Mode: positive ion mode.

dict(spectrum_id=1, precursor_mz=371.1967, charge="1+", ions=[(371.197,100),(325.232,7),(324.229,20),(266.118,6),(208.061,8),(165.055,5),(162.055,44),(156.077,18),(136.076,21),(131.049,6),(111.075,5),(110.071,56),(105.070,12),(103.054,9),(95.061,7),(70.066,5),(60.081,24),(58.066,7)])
Ion C21H27N2O4+, likely [M]+ of C21H27N2O4; structure open. A better scan would help confirm this. Confidence 0.77. It comes off at 2.3 min.
Ranked candidates for C21H27N2O4 [M]+: C[N+](C)(C)C(Cc1ccc(O)cc1)C(=O)NC(Cc1ccccc1)C(=O)O (in silico): 0.18 | not listed: 0.82
Assigned peaks: 371.197 precursor | 266.118 C17H16NO2+ | 208.061 C10H10NO4+ | 165.055 C9H9O3+ | 162.055 C9H8NO2+ | 136.076 C8H10NO+ | 131.049 C9H7O+ | 105.070 C8H9+ | 103.054 C8H7+ | 95.061 C5H7N2+ | 70.066 C4H8N+ | 60.081 C3H10N+ | 58.066 C3H8N+

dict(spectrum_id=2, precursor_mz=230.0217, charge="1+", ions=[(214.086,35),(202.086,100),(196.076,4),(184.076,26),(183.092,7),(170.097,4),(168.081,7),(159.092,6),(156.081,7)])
Tentative composition C10H9KNO3+. This ion alone may not settle the call. Some main peaks are unassigned, so the spectrum may be mixed. It comes off at 2.3 min.

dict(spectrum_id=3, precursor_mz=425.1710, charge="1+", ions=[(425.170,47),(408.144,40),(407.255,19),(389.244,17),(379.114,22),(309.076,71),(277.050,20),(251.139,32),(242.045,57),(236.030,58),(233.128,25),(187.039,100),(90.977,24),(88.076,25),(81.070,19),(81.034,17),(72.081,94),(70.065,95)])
Losses from the precursor: NH3 to 408.144. Ranked ion formulas (unconfirmed): C23H25N2O6+, score 0.81; C15H29N4O8S+, score 0.18. If right, neutral C23H24N2O6, [M+H]+. Assuming C23H25N2O6+: assigned ions: 408.144 C23H22NO6+, 309.076 C18H13O5+, 277.050 C17H9O4+, 251.139 C13H19N2O3+, 242.045 C13H8NO4+, 233.128 C13H17N2O2+, 187.039 C11H7O3+, 88.076 C4H10NO+, 81.070 C6H9+, 81.034 C5H5O+, 72.081 C4H10N+, 70.065 C4H8N+. It comes off at 2.3 min.

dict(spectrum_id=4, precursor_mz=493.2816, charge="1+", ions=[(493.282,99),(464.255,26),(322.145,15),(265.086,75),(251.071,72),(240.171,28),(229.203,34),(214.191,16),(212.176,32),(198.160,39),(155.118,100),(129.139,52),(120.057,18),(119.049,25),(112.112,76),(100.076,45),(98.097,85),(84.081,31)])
Tentatively O=C1C2c3cc(ccc3OC2c2ccc(O)cc2)C2CC(O)=NCCCN1CCCCNCCCN2 or a related isomer (C28H36N4O4, [M+H]+). Confidence 0.51. It comes off at 2.4 min.
Ranked candidates for C28H36N4O4 [M+H]+: O=C1C2c3cc(ccc3OC2c2ccc(O)cc2)C2CC(O)=NCCCN1CCCCNCCCN2: 0.37 | O=C1CC2NCCCNCCCCN(CCCN1)C(=O)C=Cc1ccc(O)c(c1)Oc1ccc2cc1: 0.06 | O=C1CC2NCCCCNCCCN(CCCN1)C(=O)C1c3cc2ccc3OC1c1ccc(O)cc1: 0.04 | O=C1CC2NCCCNCCCCN(CCCN1)C(=O)C1c3c(cccc32)OC1c1ccc(O)cc1: 0.04 | not listed: 0.49
Assigned peaks: 493.282 precursor | 464.255 C27H34N3O4+ (CH3N lost) | 322.145 C20H20NO3+ | 265.086 C17H13O3+ | 251.071 C16H11O3+ | 240.171 C12H22N3O2+ | 229.203 C11H25N4O+ | 214.191 C11H24N3O+ | 212.176 C11H22N3O+ | 198.160 C10H20N3O+ | 155.118 C8H15N2O+ | 129.139 C7H17N2+ | 120.057 C8H8O+• | 119.049 C8H7O+ | 112.112 C7H14N+ | 100.076 C5H10NO+ | 98.097 C6H12N+ | 84.081 C5H10N+

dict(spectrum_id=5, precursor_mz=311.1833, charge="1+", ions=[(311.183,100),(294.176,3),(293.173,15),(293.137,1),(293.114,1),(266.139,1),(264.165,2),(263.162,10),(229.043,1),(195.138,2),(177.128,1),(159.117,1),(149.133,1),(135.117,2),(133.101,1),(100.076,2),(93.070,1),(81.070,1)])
Ion C15H28NaO5+, likely [M+Na]+ of C15H28O5; structure open. Confidence 0.72. It comes off at 2.4 min.
Assigned peaks: 311.183 precursor | 293.173 C15H26NaO4+ (H2O lost) | 263.162 C14H24NaO3+ (CH4O2 lost) | 195.138 C12H19O2+ | 177.128 C12H17O+ | 159.117 C12H15+ | 149.133 C11H17+ | 135.117 C10H15+ | 133.101 C10H13+ | 93.070 C7H9+ | 81.070 C6H9+

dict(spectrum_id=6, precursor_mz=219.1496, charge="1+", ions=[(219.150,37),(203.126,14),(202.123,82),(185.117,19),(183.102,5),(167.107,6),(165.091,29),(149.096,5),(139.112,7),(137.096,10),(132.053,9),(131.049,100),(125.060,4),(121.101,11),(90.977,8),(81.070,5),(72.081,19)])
Tentatively Cinnamoyl putrescin, NCCCCNC(=O)C=Cc1ccccc1 (C13H18N2O, [M+H]+). Likely class: Cinnamic acids and derivatives. Confidence 0.61. It comes off at 2.4 min.
Ranked candidates for C13H18N2O [M+H]+: Cinnamoyl putrescin, NCCCCNC(=O)C=Cc1ccccc1: 0.61 | not listed: 0.39
Assigned peaks: 219.150 precursor | 202.123 C13H16NO+ (NH3 lost) | 149.096 C10H13O+ (C3H6N2 lost) | 139.112 C9H15O+ (C4H4N2 lost) | 137.096 C9H13O+ (C4H6N2 lost) | 131.049 C9H7O+ (C4H12N2 lost) | 81.070 C6H9+ | 72.081 C4H10N+

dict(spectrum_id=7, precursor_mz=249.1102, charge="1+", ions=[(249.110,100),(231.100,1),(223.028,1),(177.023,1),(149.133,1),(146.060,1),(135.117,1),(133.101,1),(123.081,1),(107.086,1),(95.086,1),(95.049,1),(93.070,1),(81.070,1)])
Tentative composition C12H18NaO4+. Confidence 0.55. It comes off at 2.4 min.
Assigned peaks: 249.110 precursor | 231.100 C12H16NaO3+ (H2O lost) | 135.117 C10H15+ | 133.101 C10H13+ | 123.081 C8H11O+ | 107.086 C8H11+ | 95.086 C7H11+ | 95.049 C6H7O+ | 93.070 C7H9+ | 81.070 C6H9+

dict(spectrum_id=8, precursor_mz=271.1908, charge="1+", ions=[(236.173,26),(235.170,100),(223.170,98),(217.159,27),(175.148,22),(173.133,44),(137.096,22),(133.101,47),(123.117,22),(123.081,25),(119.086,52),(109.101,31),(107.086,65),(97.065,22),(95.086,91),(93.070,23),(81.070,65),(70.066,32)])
Losses from the precursor: 2 H2O to 235.170, 3 H2O to 217.159. Fragments with one fitting formula: 137.096 C9H13O+, 123.117 C9H15+, 123.081 C8H11O+, 109.101 C8H13+, 107.086 C8H11+, 97.065 C6H9O+, 95.086 C7H11+, 93.070 C7H9+, 81.070 C6H9+, 70.066 C4H8N+. Often a marker: 70.066 (proline immonium); isomers are possible. It comes off at 2.4 min.

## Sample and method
Source: Mus musculus
Mass spectrometer: Q Exactive
Material: feces
Method: C18 positive mode DDA Q Exactive
Dataset: Maternal Infant Mouse Antibiotics
Tags: antibiotics, milk
